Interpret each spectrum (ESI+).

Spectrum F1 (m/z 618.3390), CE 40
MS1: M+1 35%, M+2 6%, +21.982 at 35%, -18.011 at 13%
peaks = {60.081: (9, "C3H10N+"), 71.073: 5, 86.096: (38, "C5H12N+"), 104.107: (71, "C5H14NO+"), 125.000: (24, "C2H6O4P+"), 162.022: 3, 184.073: 100, 211.133: (6, "C12H19O3+"), 293.210: (5, "C18H29O3+"), 303.758: 4, 308.090: 3, 462.225: 3, 582.318: (6, "C30H49NO8P+ loss of 2 H2O"), 600.329: (19, "C30H51NO9P+ loss of H2O"), 618.340: (13, "C30H53NO10P+ precursor")}
Interpretation: C30H53NO10P+; most likely C30H52NO10P as [M+H]+. No structure assigned. RT 445 s.

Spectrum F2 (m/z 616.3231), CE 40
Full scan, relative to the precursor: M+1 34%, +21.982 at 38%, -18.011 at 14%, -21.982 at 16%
peaks = {60.081: (10, "C3H10N+"), 71.073: 3, 86.096: (40, "C5H12N+"), 98.984: 3, 104.107: (62, "C5H14NO+"), 125.000: (28, "C2H6O4P+"), 184.073: 100, 303.752: 5, 598.313: (13, "C30H49NO9P+ loss of H2O"), 616.323: (17, "C30H51NO10P+ precursor")}
Interpretation: Tentatively the lipid LPC 22:6;O3 (C30H50NO10P, [M+H]+). RT 446 s.

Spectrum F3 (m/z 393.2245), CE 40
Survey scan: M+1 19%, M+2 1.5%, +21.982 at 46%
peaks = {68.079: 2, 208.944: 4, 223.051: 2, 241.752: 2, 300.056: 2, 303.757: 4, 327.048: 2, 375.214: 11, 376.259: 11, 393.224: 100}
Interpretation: Composition C20H34NaO6+; not identified further. RT 447 s.

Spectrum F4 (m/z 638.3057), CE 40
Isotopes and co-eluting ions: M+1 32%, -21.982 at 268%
peaks = {86.096: (30, "C5H12N+"), 95.066: 9, 104.107: (96, "C5H14NO+"), 146.982: (13, "C2H5NaO4P+"), 303.758: 29, 368.454: 11, 455.242: 19, 579.232: (100, "C27H41NaO10P+ loss of C3H9N"), 587.281: 12, 598.883: 10, 638.306: (31, "C30H50NNaO10P+ precursor")}
Interpretation: Tentatively the lipid LPC 22:6;O3 (C30H50NO10P, [M+Na]+). Another ion of the same compound would help confirm this. RT 447 s.

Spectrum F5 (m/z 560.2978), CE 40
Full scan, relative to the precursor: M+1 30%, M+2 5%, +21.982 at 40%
peaks = {60.081: (17, "C3H10N+"), 71.073: 5, 86.096: (48, "C5H12N+"), 98.984: (6, "H4O4P+"), 104.107: (73, "C5H14NO+"), 125.000: (31, "C2H6O4P+"), 184.073: 100, 211.822: 5, 303.745: 11, 512.186: 5, 524.277: (6, "C27H43NO7P+ loss of 2 H2O"), 542.286: (10, "C27H45NO8P+ loss of H2O"), 560.296: (7, "C27H47NO9P+ precursor")}
Interpretation: Tentative composition C27H47NO9P+. The call may need more than this one scan. RT 447 s.

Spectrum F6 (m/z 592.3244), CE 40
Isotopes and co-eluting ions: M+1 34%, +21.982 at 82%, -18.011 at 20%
peaks = {57.003: 3, 60.081: (6, "C3H10N+"), 86.096: (36, "C5H12N+"), 104.107: (77, "C5H14NO+"), 125.000: (23, "C2H6O4P+"), 150.805: 3, 184.073: 100, 208.940: 3, 208.949: 4, 291.741: 3, 303.752: 8, 366.088: 4, 543.600: 4, 574.311: 5, 592.326: (17, "C28H51NO10P+ precursor")}
Interpretation: [M+H]+ of C28H50NO10P; a weak lead is 2-(prostaglandin H2)-glycero-3-phosphocholine, CCCCCC(O)C=CC1C2CC(OO2)C1CC=CCCCC(=O)OC(CO)COP(=O)([O-])OCC[N+](C)(C)C or something close to it. RT 447 s.
Candidates for C28H50NO10P [M+H]+, with the chance of each: 2-(prostaglandin H2)-glycero-3-phosphocholine, CCCCCC(O)C=CC1C2CC(OO2)C1CC=CCCCC(=O)OC(CO)COP(=O)([O-])OCC[N+](C)(C)C 16%; 2-(prostaglandin E2)-glycero-3-phosphocholine, CCCCCC(O)C=CC1C(O)CC(=O)C1CC=CCCCC(=O)OC(CO)COP(=O)([O-])OCC[N+](C)(C)C 12%; none of these 72%

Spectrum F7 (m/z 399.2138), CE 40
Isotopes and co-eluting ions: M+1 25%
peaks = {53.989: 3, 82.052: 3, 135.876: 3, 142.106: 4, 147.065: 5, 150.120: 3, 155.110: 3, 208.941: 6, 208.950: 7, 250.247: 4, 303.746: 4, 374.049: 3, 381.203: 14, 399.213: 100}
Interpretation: Tentative composition C22H32NaO5+. This scan alone may not settle the call. RT 448 s.

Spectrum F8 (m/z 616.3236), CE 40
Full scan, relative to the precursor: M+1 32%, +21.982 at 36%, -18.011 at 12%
peaks = {60.081: (6, "C3H10N+"), 71.073: 4, 86.096: (36, "C5H12N+"), 98.984: 3, 104.107: (58, "C5H14NO+"), 125.000: (23, "C2H6O4P+"), 184.073: 100, 258.110: (5, "C8H21NO6P+"), 598.314: (12, "C30H49NO9P+ loss of H2O"), 616.324: (17, "C30H51NO10P+ precursor")}
Interpretation: Tentatively the lipid LPC 22:6;O3 (C30H50NO10P, [M+H]+). RT 449 s.

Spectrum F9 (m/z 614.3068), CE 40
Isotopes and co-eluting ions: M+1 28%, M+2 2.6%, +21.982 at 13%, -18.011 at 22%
peaks = {65.020: 6, 71.073: 6, 72.899: 6, 73.903: 6, 79.996: 6, 86.096: (60, "C5H12N+"), 104.107: (62, "C5H14NO+"), 125.000: (19, "C2H6O4P+"), 184.073: 100, 199.126: 7, 208.947: 16, 285.165: (7, "C22H21+"), 299.085: 9, 303.751: 17, 525.625: 9, 555.232: 37, 614.306: (35, "C30H49NO10P+ precursor")}
Interpretation: Tentative composition C30H49NO10P+. This scan alone may not settle the call. RT 449 s.

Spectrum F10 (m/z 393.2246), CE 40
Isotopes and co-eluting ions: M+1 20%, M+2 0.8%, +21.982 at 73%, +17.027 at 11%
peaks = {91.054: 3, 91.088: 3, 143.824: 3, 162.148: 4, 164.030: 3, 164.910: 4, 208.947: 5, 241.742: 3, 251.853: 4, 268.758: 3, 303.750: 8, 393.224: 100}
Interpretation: Composition C20H34NaO6+; not identified further. This scan alone may not settle the call. RT 451 s.

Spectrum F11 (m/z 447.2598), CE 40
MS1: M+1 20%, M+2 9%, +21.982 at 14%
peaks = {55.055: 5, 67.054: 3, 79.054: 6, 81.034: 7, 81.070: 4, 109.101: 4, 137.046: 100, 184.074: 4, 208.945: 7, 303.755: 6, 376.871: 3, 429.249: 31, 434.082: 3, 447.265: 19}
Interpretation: Formula candidates: C23H35N4O5+, score 0.75. Top candidate: [M+H]+ of C23H34N4O5. If C23H35N4O5+: peaks explained: 429.249 C23H33N4O4+, 137.046 C5H5N4O+, 81.034 C5H5O+, 79.054 C6H7+, 55.055 C4H7+. Mass differences fit H2O to 429.249. RT 451 s.

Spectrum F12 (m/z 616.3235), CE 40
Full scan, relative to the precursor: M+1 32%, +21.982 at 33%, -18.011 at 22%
peaks = {60.081: (11, "C3H10N+"), 86.096: (34, "C5H12N+"), 104.107: (62, "C5H14NO+"), 125.000: (22, "C2H6O4P+"), 184.073: 100, 303.754: 6, 598.312: (15, "C30H49NO9P+ loss of H2O"), 616.323: (15, "C30H51NO10P+ precursor")}
Interpretation: Tentatively the lipid LPC 22:6;O3 (C30H50NO10P, [M+H]+). RT 452 s.

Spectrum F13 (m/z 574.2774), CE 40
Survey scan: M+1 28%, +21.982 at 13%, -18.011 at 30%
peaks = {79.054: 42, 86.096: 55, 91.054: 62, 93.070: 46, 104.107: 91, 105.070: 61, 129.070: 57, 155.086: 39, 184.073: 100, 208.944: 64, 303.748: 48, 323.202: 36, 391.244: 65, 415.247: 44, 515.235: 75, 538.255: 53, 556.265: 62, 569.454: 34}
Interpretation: Mass differences fit 2 H2O to 538.255. Low-mass fragments fit 155.086 C12H11+, 129.070 C10H9+, 105.070 C8H9+, 104.107 C5H14NO+, 93.070 C7H9+, 91.054 C7H7+, 86.096 C5H12N+, 79.054 C6H7+. Commonly read as 104.107 (choline), 91.054 (benzyl or tropylium), though other structures fit. RT 453 s.

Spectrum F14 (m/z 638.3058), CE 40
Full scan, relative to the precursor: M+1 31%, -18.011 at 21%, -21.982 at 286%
peaks = {86.096: (40, "C5H12N+"), 104.107: (100, "C5H14NO+"), 108.901: 8, 110.871: 7, 125.836: 7, 146.982: (10, "C2H5NaO4P+"), 184.073: 13, 208.792: 8, 303.744: 16, 303.762: 13, 455.241: 19, 508.874: 8, 579.233: (86, "C27H41NaO10P+ loss of C3H9N"), 580.338: 8, 638.310: (40, "C30H50NNaO10P+ precursor")}
Interpretation: Tentatively the lipid LPC 22:6;O3 (C30H50NO10P, [M+Na]+). Another ion of the same compound would help confirm this. RT 454 s.

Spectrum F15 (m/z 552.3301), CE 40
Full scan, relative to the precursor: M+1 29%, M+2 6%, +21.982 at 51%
peaks = {60.081: (6, "C3H10N+"), 63.897: 5, 73.902: 6, 86.096: (37, "C5H12N+"), 104.107: (25, "C5H14NO+"), 125.000: (15, "C2H6O4P+"), 153.871: 6, 167.996: 6, 184.073: 100, 203.782: 6, 208.942: 8, 208.951: 7, 250.726: 6, 303.748: 11, 328.651: 6, 331.750: 7, 534.317: (12, "C26H49NO8P+ loss of H2O")}
Interpretation: Tentatively the lipid LPC 18:2;O2 (C26H50NO9P, [M+H]+). RT 454 s.

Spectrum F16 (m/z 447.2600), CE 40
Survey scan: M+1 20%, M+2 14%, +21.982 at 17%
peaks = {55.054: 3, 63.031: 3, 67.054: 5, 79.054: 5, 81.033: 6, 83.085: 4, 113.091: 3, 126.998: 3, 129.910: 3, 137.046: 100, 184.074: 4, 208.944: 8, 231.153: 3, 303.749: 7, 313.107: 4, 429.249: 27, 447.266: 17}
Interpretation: Formula candidates: C23H35N4O5+, score 0.61. Top candidate: [M+H]+ of C23H34N4O5. If C23H35N4O5+: fragment formulas: 429.249 C23H33N4O4+, 137.046 C5H5N4O+, 81.033 C5H5O+, 79.054 C6H7+, 67.054 C5H7+. Mass differences fit H2O to 429.249. RT 455 s.

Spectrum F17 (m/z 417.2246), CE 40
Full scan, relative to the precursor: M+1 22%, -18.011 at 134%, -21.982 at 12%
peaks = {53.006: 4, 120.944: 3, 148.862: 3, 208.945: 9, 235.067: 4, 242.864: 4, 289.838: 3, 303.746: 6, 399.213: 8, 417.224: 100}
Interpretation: Tentative composition C22H34NaO6+. Another ion of the same compound would help confirm this. RT 455 s.

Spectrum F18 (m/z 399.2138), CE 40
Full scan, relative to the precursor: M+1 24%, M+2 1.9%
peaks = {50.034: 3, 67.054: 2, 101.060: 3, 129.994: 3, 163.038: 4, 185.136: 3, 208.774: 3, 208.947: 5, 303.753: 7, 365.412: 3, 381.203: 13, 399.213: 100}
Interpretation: Tentative composition C22H32NaO5+. RT 455 s.

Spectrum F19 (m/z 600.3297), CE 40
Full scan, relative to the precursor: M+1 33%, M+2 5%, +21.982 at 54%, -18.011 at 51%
peaks = {60.081: (5, "C3H10N+"), 71.073: 5, 76.022: 4, 86.096: (32, "C5H12N+"), 97.065: (8, "C6H9O+"), 98.984: 4, 104.107: (48, "C5H14NO+"), 125.000: (21, "C2H6O4P+"), 179.048: (6, "C13H7O+"), 184.073: 100, 275.200: (12, "C18H27O2+"), 293.211: (11, "C18H29O3+"), 303.750: 8, 308.091: 3, 317.271: 3, 564.307: (22, "C30H47NO7P+ loss of 2 H2O"), 582.318: (6, "C30H49NO8P+ loss of H2O")}
Interpretation: C30H51NO9P+; most likely C30H50NO9P as [M+H]+. No structure assigned. RT 456 s.

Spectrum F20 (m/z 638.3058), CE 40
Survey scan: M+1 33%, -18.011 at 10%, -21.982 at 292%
peaks = {64.055: 10, 86.096: (36, "C5H12N+"), 96.958: 11, 104.107: (100, "C5H14NO+"), 133.134: 9, 152.929: 10, 169.074: 9, 208.946: (17, "C2H3NaO8P+"), 303.755: 20, 403.718: 9, 488.582: 11, 517.181: 9, 579.231: (100, "C27H41NaO10P+ loss of C3H9N"), 621.105: 9, 638.302: (21, "C30H50NNaO10P+ precursor")}
Interpretation: Tentatively the lipid LPC 22:6;O3 (C30H50NO10P, [M+Na]+). Another ion of the same compound would help confirm this. RT 457 s.

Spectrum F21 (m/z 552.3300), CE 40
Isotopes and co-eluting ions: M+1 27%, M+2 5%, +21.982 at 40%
peaks = {60.081: (6, "C3H10N+"), 86.096: (22, "C5H12N+"), 104.107: (41, "C5H14NO+"), 125.000: (17, "C2H6O4P+"), 184.073: 100, 303.748: 4, 534.319: (13, "C26H49NO8P+ loss of H2O"), 552.330: (14, "C26H51NO9P+ precursor")}
Interpretation: Tentatively the lipid LPC 18:2;O2 (C26H50NO9P, [M+H]+). RT 458 s.

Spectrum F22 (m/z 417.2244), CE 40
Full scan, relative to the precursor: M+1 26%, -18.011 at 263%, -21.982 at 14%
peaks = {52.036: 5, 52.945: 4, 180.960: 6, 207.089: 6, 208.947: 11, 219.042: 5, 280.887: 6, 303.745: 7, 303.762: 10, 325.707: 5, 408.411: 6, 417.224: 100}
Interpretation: Tentative composition C22H34NaO6+. Another ion of the same compound would help confirm this. RT 458 s.

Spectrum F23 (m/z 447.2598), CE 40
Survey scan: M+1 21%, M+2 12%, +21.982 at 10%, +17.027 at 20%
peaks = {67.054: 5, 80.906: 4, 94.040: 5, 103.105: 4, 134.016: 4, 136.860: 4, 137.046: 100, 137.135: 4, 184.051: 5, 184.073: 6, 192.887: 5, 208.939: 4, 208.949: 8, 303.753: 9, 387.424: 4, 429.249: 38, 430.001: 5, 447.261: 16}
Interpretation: Formula candidates: C23H35N4O5+, score 0.52. Top candidate: [M+H]+ of C23H34N4O5. If C23H35N4O5+: peaks explained: 429.249 C23H33N4O4+, 184.051 C10H6N3O+, 137.046 C5H5N4O+, 94.040 C4H4N3+, 67.054 C5H7+. Mass differences fit H2O to 429.249. RT 458 s.

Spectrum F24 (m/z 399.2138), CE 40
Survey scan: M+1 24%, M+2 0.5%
peaks = {55.019: (2, "C3H3O+"), 123.875: 2, 163.039: (2, "C9H7O3+"), 208.944: 5, 261.053: 2, 300.047: 2, 303.758: 3, 355.318: 2, 381.203: (13, "C22H30NaO4+ loss of H2O"), 399.213: (100, "C22H32NaO5+ precursor")}
Interpretation: Tentative composition C22H32NaO5+. RT 459 s.

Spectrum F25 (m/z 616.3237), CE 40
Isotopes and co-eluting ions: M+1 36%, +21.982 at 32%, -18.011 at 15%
peaks = {60.081: (15, "C3H10N+"), 71.073: 7, 86.096: (44, "C5H12N+"), 98.984: (5, "H4O4P+"), 104.107: (96, "C5H14NO+"), 125.000: (36, "C2H6O4P+"), 184.073: 100, 303.755: 7, 580.300: 3, 598.315: (11, "C30H49NO9P+ loss of H2O"), 616.323: (25, "C30H51NO10P+ precursor")}
Interpretation: Tentatively the lipid LPC 22:6;O3 (C30H50NO10P, [M+H]+). RT 459 s.

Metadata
Species: Homo sapiens
MS platform: Thermo Q Exactive HF-X Orbitrap
Treatment: beta-glucan
Method: reversed phase C18, positive mode
Material: monocytes (cultured cells)
This injection: sample source: Cultured cells; chromatography: Reversed phase; ACQUITY UPLC BEH C18 (100 x 2.1mm,1.7um)
Project: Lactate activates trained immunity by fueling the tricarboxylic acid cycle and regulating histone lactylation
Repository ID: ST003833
